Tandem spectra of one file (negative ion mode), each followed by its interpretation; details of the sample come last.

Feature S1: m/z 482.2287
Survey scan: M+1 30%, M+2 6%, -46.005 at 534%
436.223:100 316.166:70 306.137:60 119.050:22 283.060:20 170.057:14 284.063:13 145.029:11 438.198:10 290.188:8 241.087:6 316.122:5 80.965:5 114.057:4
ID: Ion formula probably C26H32N3O6-. It comes off at 214 s. Energy setting: 30.
Fragment ions: 436.223 C25H30N3O4- (CH2O2 lost); 316.166 C17H22N3O3-; 306.137 C19H18N2O2-•; 290.188 C16H24N3O2-; 283.060 C16H11O5-; 241.087 C15H13O3-; 170.057 C6H8N3O3-; 145.029 C9H5O2-; 119.050 C8H7O-; 114.057 C5H8NO2-

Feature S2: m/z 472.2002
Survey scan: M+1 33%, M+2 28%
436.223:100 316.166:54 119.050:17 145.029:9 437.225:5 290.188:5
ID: Tentatively Dicoumaroyl Spermidine, O=C(C=Cc1ccc(O)cc1)NCCCCNCCCNC(=O)C=Cc1ccc(O)cc1 (C25H31N3O4, [M+Cl]-). It comes off at 214 s. Energy setting: 30.
Fragment ions: 436.223 C25H30N3O4- (HCl lost); 316.166 C17H22N3O3-; 145.029 C9H5O2-; 119.050 C8H7O-
Candidates for C25H31N3O4 [M+Cl]-, with the chance of each: Dicoumaroyl Spermidine, O=C(C=Cc1ccc(O)cc1)NCCCCNCCCNC(=O)C=Cc1ccc(O)cc1 (0.68); NCCCNCCCCN(C(=O)C=Cc1ccc(O)cc1)C(=O)C=Cc1ccc(O)cc1 (0.07); NCCCCNCCCN(C(=O)C=Cc1ccc(O)cc1)C(=O)C=Cc1ccc(O)cc1 (0.03); other (0.22)

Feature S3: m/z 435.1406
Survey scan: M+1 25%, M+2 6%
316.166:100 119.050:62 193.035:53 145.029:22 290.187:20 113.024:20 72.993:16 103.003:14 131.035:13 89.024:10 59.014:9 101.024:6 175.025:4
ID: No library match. No confident formula. Fragments with one fitting formula: 131.035 C5H7O4-, 113.024 C5H5O3-, 103.003 C3H3O4-, 101.024 C4H5O3-, 89.024 C3H5O3-, 72.993 C2HO3-, 59.014 C2H3O2-. It comes off at 215 s. Energy setting: 30.

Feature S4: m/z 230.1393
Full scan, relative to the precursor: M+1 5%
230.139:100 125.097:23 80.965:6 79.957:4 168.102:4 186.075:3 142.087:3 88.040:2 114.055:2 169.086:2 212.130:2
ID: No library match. Formula candidates: C11H20NO4- 0.94. Top candidate: [M-H]- of C11H21NO4. If C11H20NO4-: fragments: 169.086 C9H13O3-, 168.102 C9H14NO2-, 142.087 C7H12NO2-, 125.097 C8H13O-, 114.055 C5H8NO2-, 88.040 C3H6NO2-. It comes off at 215 s. Energy setting: 30.

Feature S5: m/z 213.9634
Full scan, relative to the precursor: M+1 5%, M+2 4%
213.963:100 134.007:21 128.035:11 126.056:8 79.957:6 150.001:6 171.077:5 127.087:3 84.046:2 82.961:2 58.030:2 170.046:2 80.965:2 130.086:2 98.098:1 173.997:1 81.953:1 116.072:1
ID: Tentatively 2-Benzothiazolesulfonic acid, O=S(=O)(O)c1nc2ccccc2s1 or a related isomer (C7H5NO3S2, [M-H]-). It comes off at 215 s. Energy setting: 30.
Fragment ions: 213.963 precursor; 150.001 C7H4NOS- (O2S lost); 134.007 C7H4NS- (SO3 lost)
Candidates for C7H5NO3S2 [M-H]-, with the chance of each: 2-Benzothiazolesulfonic acid, O=S(=O)(O)c1nc2ccccc2s1 (0.47); 4-isothiocyanatobenzenesulfonic acid, O=S(=O)(O)c1ccc(N=C=S)cc1 (0.03); other (0.50)

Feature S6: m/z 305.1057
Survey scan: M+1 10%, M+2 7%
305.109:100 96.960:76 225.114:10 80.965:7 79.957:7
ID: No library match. Formula candidates: C13H21O6S- 0.62. Top candidate: [M-H]- of C13H22O6S. If C13H21O6S-: fragment formulas: 225.114 C12H17O4-, 96.960 HO4S-, 80.965 HO3S-. It comes off at 215 s. Energy setting: 30.

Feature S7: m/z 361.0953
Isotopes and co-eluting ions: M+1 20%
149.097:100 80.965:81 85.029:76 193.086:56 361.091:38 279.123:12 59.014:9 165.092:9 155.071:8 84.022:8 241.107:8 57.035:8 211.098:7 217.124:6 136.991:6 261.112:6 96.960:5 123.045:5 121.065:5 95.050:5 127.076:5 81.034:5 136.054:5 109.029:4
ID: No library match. Formula candidates: C15H21O8S- 0.85. If C15H21O8S-: main product ions: 279.123 C15H19O5-, 261.112 C15H17O4-, 241.107 C12H17O5-, 217.124 C14H17O2-, 211.098 C11H15O4-, 193.086 C11H13O3-, 165.092 C10H13O2-, 155.071 C8H11O3-, 149.097 C10H13O-, 136.991 C3H5O4S-, 127.076 C7H11O2-, 123.045 C7H7O2-, 121.065 C8H9O-, 109.029 C6H5O2-, 96.960 HO4S-, 95.050 C6H7O-, 85.029 C4H5O2-, 81.034 C5H5O-, 80.965 HO3S-, 59.014 C2H3O2-, 57.035 C3H5O-. It comes off at 215 s. Energy setting: 30.

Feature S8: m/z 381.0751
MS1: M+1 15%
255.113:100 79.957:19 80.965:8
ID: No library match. Formula candidates: C16H17N2O7S- 0.86. Top candidate: [M-H]- of C16H18N2O7S. If C16H17N2O7S-: peaks explained: 255.113 C15H15N2O2-, 80.965 HO3S-. It comes off at 216 s. Energy setting: 30.

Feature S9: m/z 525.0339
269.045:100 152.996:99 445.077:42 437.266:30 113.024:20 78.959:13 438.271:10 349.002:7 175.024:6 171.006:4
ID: Ion formula probably C21H17O14S-. The spectrum may be mixed. It comes off at 216 s. Energy setting: 30.
Fragment ions: 445.077 C21H17O11- (SO3 lost); 349.002 C15H9O8S-; 269.045 C15H9O5-; 175.024 C6H7O6-; 113.024 C5H5O3-

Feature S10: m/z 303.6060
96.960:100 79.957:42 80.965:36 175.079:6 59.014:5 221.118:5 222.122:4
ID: Likely inorganic or metal-containing ion. It comes off at 218 s. Energy setting: 30.

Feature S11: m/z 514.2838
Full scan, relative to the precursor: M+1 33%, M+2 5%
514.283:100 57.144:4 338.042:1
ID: Ion formula probably C26H44NO7S-. This scan alone may not settle the call. It comes off at 219 s. Energy setting: 30.

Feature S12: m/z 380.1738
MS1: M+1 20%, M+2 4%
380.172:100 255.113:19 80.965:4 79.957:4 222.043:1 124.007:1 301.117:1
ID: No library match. Formula candidates: C16H30NO7S- 0.66; C18H27N3O4P- 0.14. Top candidate: [M-H]- of C16H31NO7S. If C16H30NO7S-: assigned ions: 222.043 C7H12NO5S-, 124.007 C2H6NO3S-, 80.965 HO3S-. It comes off at 219 s. Energy setting: 30.

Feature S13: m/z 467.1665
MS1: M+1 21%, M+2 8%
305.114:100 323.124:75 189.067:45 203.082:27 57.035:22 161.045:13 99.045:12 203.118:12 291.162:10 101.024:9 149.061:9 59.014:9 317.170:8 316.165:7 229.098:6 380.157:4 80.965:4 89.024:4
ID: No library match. Formula candidates: C21H27N2O10- 0.48. Neutral losses: C6H10O5 to 305.114. Fragments with one fitting formula: 161.045 C6H9O5-, 101.024 C4H5O3-, 99.045 C5H7O2-, 59.014 C2H3O2-, 57.035 C3H5O-. It comes off at 219 s. Energy setting: 30.

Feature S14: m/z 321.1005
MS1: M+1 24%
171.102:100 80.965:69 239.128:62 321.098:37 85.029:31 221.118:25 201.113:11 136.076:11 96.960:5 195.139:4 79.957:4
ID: C13H21O7S-; most likely C13H22O7S as [M-H]-. No structure assigned. It comes off at 220 s. Energy setting: 30.
Fragment ions: 321.098 precursor; 239.128 C13H19O4- (H2O3S lost); 221.118 C13H17O3- (H4O4S lost); 201.113 C10H17O4-; 195.139 C12H19O2-; 171.102 C9H15O3-; 96.960 HO4S-; 85.029 C4H5O2-; 80.965 HO3S-

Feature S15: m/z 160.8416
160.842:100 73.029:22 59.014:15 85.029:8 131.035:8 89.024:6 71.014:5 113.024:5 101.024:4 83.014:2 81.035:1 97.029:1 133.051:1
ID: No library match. No confident formula. It comes off at 221 s. Energy setting: 30.

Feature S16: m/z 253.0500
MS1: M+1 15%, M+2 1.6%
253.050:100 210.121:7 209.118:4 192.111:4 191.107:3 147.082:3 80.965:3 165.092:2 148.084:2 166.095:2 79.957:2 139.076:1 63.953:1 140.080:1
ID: Likely inorganic or metal-containing ion. This scan alone may not settle the call. It comes off at 222 s. Energy setting: 30.

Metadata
Organism: Mus musculus
Instrument: Thermo Orbitrap Exploris 120
Run details: extract: 80% methanol-water; material: ileal contents; treatment: sodium fluoride (gavage); time: 8 weeks; strain: C57BL/6J; dose: 24 mg/kg
Study: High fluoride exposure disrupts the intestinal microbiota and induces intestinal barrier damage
